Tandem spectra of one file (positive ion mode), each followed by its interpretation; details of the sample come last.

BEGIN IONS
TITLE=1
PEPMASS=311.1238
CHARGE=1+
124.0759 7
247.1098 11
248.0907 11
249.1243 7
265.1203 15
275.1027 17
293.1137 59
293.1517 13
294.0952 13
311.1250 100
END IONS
Precursor loses H2O to 293.1137, 2 H2O to 275.1027. Main product ions: 293.1137 C14H17N2O5+, 275.1027 C14H15N2O4+, 249.1243 C13H17N2O3+. C14H19N2O6+; most likely C14H18N2O6 as [M+H]+. No structure assigned. Estimated probability 0.86. tR 87 s.

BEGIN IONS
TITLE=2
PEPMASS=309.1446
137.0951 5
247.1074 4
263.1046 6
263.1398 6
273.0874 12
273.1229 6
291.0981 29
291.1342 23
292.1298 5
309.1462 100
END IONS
Precursor loses H2O to 291.1342, 2 H2O to 273.1229, CH2O2 to 263.1398. The ion is C15H21N2O5+. A better scan would help confirm this. tR 89 s.

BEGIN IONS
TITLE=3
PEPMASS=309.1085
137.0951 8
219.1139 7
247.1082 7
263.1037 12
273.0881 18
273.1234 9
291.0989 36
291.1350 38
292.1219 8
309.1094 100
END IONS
Precursor loses H2O to 291.0989, 2 H2O to 273.0881, CH2O2 to 263.1037. Assigned ions: 273.0881 C14H13N2O4+, 263.1037 C13H15N2O4+. C14H17N2O6+; most likely C14H16N2O6 as [M+H]+. No structure assigned. tR 90 s.

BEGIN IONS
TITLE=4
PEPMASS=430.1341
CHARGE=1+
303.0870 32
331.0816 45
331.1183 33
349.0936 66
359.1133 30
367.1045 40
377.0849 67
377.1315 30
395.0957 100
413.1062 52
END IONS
Fragments: 331.0816 C17H15O7+, 303.0870 C16H15O6+. The ion is C18H24NO11+. tR 92 s.

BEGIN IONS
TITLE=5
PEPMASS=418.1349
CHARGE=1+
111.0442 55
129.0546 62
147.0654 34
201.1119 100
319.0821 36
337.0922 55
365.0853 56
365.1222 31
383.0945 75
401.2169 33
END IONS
Main product ions: 201.1119 C10H17O4+, 129.0546 C6H9O3+, 111.0442 C6H7O2+. C17H24NO11+; most likely C17H20O11 as [M+NH4]+. No structure assigned. Estimated probability 0.89. tR 92 s.

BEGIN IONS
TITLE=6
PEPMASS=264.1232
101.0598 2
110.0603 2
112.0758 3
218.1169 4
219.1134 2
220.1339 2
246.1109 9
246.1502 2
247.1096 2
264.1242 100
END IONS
Precursor loses CO2 to 220.1339, CH2O2 to 218.1169. Assigned ions: 220.1339 C13H18NO2+, 218.1169 C13H16NO2+, 112.0758 C6H10NO+. The ion is C14H18NO4+. Estimated probability 0.99. tR 95 s.

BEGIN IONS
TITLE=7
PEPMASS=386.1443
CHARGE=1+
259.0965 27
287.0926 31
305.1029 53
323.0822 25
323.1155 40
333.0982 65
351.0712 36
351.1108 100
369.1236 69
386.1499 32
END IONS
The ion is C17H24NO9+. A better scan would help confirm this. tR 96 s.

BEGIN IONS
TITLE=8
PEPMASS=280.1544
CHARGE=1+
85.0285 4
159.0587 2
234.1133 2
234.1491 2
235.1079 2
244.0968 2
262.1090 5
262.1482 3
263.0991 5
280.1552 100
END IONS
Precursor loses CH2O2 to 234.1491, C2H6O to 234.1133. Peaks explained: 234.1491 C14H20NO2+, 234.1133 C13H16NO3+, 85.0285 C4H5O2+. The ion is C15H22NO4+. Estimated probability 0.95. tR 99 s.

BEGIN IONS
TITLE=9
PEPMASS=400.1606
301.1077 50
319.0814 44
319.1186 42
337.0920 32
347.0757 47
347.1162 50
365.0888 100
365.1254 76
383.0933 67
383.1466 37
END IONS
The ion is C18H26NO9+. A better scan would help confirm this. tR 101 s.

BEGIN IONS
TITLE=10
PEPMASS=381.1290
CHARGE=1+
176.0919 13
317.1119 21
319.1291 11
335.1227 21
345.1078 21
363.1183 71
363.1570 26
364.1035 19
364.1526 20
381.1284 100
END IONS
Precursor loses H2O to 363.1183, 2 H2O to 345.1078, CH2O2 to 335.1227, CH2O2 + H2O to 317.1119. Peaks explained: 363.1183 C17H19N2O7+, 345.1078 C17H17N2O6+. The ion is C17H21N2O8+. tR 101 s.

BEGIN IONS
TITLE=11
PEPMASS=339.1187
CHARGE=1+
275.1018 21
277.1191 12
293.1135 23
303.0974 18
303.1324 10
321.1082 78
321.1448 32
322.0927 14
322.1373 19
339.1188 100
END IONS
Precursor loses H2O to 321.1082, 2 H2O to 303.0974, CH2O2 to 293.1135, CH2O2 + H2O to 275.1018. C15H19N2O7+; most likely C15H18N2O7 as [M+H]+. No structure assigned. Estimated probability 0.85. tR 102 s.

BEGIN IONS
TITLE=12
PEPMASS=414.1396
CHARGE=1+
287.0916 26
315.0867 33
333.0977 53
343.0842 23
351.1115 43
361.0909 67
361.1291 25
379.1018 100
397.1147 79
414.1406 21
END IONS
Precursor loses H2O + NH3 to 379.1018. Fragment formulas: 379.1018 C18H19O9+, 333.0977 C17H17O7+, 315.0867 C17H15O6+, 287.0916 C16H15O5+. C18H24NO10+; most likely C18H20O10 as [M+NH4]+. No structure assigned. Estimated probability 0.86. tR 102 s.

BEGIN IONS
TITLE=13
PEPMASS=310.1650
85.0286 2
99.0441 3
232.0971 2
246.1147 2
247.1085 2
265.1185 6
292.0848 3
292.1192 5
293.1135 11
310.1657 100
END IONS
Ion formula probably C16H24NO5+. Another ion of the same compound would help confirm this. tR 103 s.

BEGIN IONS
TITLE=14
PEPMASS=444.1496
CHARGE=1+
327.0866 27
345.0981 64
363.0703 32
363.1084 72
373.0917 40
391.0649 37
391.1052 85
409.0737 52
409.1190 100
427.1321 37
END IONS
C19H26NO11+; most likely C19H22O11 as [M+NH4]+. No structure assigned. Estimated probability 0.91. tR 104 s.

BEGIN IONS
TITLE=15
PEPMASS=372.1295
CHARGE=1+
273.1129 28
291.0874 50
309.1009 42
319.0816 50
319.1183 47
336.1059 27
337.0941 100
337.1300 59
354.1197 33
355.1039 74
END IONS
Precursor loses NH3 to 355.1039, H2O to 354.1197. Fragment formulas: 319.0816 C16H15O7+, 291.0874 C15H15O6+. The ion is C16H22NO9+. tR 105 s.

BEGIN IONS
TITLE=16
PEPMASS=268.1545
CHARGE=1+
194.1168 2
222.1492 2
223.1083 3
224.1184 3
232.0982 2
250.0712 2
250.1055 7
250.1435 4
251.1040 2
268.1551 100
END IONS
Precursor loses H2O to 250.1435, CH2O2 to 222.1492. C14H22NO4+; most likely C14H21NO4 as [M+H]+. No structure assigned. A better scan would help confirm this. Estimated probability 0.75. tR 106 s.

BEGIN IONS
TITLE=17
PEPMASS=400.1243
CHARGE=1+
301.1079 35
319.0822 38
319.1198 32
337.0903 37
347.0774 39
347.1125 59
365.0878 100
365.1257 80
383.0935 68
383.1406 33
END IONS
Precursor loses H2O + NH3 to 365.0878. Fragments: 365.0878 C17H17O9+, 347.0774 C17H15O8+, 319.0822 C16H15O7+. Ion formula probably C17H22NO10+. Estimated probability 0.85. tR 106 s.

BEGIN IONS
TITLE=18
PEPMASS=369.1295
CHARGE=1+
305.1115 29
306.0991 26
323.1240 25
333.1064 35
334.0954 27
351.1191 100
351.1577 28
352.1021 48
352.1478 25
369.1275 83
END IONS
Precursor loses NH3 to 352.1021, H2O to 351.1191, CH2O2 to 323.1240. The ion is C16H21N2O8+. A better scan would help confirm this. Estimated probability 0.92. tR 107 s.

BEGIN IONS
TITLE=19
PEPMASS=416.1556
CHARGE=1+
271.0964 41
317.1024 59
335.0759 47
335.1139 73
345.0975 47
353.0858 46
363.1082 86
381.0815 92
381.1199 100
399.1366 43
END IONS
Main product ions: 363.1082 C18H19O8+, 345.0975 C18H17O7+, 335.0759 C16H15O8+, 317.1024 C17H17O6+. C18H26NO10+; most likely C18H22O10 as [M+NH4]+. No structure assigned. Estimated probability 0.97. tR 108 s.

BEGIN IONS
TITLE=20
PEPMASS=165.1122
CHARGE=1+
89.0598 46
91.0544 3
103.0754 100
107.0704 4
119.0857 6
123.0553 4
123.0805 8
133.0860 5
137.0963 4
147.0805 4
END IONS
Fragment formulas: 133.0860 C6H13O3+, 107.0704 C4H11O3+, 103.0754 C5H11O2+, 89.0598 C4H9O2+. [M+H]+ of C7H16O4, probably Triethylene glycol monomethyl ether, COCCOCCOCCO. Estimated probability 0.72. tR 108 s.
Candidates for C7H16O4 [M+H]+, with the chance of each: Triethylene glycol monomethyl ether, COCCOCCOCCO (0.72); not listed (0.28)

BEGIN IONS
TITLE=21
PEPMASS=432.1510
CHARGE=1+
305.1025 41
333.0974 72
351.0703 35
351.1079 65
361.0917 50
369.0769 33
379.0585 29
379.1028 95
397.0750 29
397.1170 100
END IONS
Fragments: 379.1028 C18H19O9+, 361.0917 C18H17O8+, 351.1079 C17H19O8+, 333.0974 C17H17O7+. C18H26NO11+; most likely C18H22O11 as [M+NH4]+. No structure assigned. Estimated probability 0.95. tR 112 s.

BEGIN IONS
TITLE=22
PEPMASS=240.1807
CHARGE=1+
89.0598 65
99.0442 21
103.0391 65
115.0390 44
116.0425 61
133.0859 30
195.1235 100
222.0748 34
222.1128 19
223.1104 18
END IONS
Precursor loses C2H7N to 195.1235. Fragment formulas: 195.1235 C8H19O5+, 103.0391 C4H7O3+, 89.0598 C4H9O2+. C10H26NO5+; most likely C10H22O5 as [M+NH4]+. No structure assigned. Estimated probability 0.83. tR 113 s.

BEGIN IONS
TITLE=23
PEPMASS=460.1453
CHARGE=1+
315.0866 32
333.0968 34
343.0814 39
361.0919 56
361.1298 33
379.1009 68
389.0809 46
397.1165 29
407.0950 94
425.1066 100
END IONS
The ion is C19H26NO12+. A better scan would help confirm this. tR 119 s.

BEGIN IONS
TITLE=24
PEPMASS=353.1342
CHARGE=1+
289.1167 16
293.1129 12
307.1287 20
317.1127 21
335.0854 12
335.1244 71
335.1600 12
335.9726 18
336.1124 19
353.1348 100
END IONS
Precursor loses H2O to 335.1244, 2 H2O to 317.1127, CH2O2 to 307.1287, C2H4O2 to 293.1129. Peaks explained: 335.1244 C16H19N2O6+, 317.1127 C16H17N2O5+, 307.1287 C15H19N2O5+, 293.1129 C14H17N2O5+. Ion formula probably C16H21N2O7+. Estimated probability 0.60. tR 121 s.

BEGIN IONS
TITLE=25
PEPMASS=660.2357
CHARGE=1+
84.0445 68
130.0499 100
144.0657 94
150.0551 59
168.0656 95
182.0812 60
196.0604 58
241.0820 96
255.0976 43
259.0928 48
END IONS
C26H38N5O15+; most likely C26H37N5O15 as [M+H]+. No structure assigned. Estimated probability 0.89. tR 122 s.

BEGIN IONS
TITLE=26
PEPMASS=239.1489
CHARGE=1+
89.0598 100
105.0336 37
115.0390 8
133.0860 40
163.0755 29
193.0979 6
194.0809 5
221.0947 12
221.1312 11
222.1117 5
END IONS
Candidate ion formulas, none certain: C10H23O6+ (52% of fragment height). If right, neutral C10H22O6, [M+H]+. If C10H23O6+: assigned ions: 133.0860 C6H13O3+, 115.0390 C5H7O3+, 105.0336 C7H5O+, 89.0598 C4H9O2+. tR 122 s.

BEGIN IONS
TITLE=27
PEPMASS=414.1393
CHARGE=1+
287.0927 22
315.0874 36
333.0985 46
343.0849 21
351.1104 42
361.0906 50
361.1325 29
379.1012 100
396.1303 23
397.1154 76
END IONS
Precursor loses H2O + NH3 to 379.1012. Main product ions: 396.1303 C18H22NO9+, 315.0874 C17H15O6+. The ion is C18H24NO10+. tR 124 s.

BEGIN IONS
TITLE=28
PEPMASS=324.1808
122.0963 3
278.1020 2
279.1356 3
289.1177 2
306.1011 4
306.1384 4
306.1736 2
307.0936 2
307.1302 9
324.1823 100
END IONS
Ion formula probably C17H26NO5+. A better scan would help confirm this. tR 128 s.

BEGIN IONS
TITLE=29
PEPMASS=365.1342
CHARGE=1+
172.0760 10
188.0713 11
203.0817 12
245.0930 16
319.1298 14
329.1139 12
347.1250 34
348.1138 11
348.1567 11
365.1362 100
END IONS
Precursor loses 2 H2O to 329.1139, CH2O2 to 319.1298, C6H10O5 to 203.0817. Peaks explained: 347.1250 C17H19N2O6+, 329.1139 C17H17N2O5+, 319.1298 C16H19N2O5+, 245.0930 C13H13N2O3+, 203.0817 C11H11N2O2+, 188.0713 C11H10NO2+. C17H21N2O7+; most likely C17H20N2O7 as [M+H]+. No structure assigned. Estimated probability 0.83. tR 128 s.
Candidates for C17H20N2O7 [M+H]+, with the chance of each: O=CC(O)C(O)C(O)C(O)C1NC(C(=O)O)Cc2c1[nH]c1ccccc21 (in silico) (0.19); CC(=O)c1cc(=O)[nH]c2cc(NC(C=O)C(O)C(O)C(O)CO)ccc12 (0.03); not listed (0.78)

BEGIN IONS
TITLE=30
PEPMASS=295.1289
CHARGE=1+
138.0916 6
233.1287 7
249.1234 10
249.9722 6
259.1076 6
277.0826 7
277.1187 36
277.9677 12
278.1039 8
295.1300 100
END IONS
Precursor loses H2O to 277.1187, 2 H2O to 259.1076, CH2O2 to 249.1234. Peaks explained: 277.1187 C14H17N2O4+, 259.1076 C14H15N2O3+, 249.1234 C13H17N2O3+, 233.1287 C13H17N2O2+, 138.0916 C8H12NO+. C14H19N2O5+; most likely C14H18N2O5 as [M+H]+. No structure assigned. Estimated probability 0.76. tR 129 s.

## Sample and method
Source given for the study: environmental samples
Acquired on: Q Exactive
Study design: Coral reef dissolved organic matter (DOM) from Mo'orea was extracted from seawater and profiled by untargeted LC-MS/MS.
Material: seawater DOM (PPL extract)
Method: Q Exactive LC-MS/MS, PPL extract
Setting: coral reef, Mo'orea
Data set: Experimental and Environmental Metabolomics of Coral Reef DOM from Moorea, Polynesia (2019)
